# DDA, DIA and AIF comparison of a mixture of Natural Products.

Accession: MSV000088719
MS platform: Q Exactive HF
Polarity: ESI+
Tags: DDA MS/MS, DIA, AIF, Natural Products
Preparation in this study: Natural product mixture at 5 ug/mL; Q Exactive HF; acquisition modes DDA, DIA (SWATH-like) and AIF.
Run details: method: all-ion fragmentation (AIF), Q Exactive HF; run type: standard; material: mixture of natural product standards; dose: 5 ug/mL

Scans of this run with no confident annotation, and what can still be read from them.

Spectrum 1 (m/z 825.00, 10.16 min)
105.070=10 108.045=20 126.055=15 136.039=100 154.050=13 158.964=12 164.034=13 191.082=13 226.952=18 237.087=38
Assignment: Small ions: 154.050 C7H8NO3+, 126.055 C6H8NO2+, 108.045 C6H6NO+, 105.070 C8H9+. Formula: undetermined. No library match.

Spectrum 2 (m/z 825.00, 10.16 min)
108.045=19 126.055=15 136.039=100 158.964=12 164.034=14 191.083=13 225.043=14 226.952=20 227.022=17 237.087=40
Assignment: Small ions: 126.055 C6H8NO2+, 108.045 C6H6NO+. Formula: undetermined. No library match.

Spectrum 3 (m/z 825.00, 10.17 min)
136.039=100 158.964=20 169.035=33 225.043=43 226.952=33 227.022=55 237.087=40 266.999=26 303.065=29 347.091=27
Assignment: Formula: undetermined. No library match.
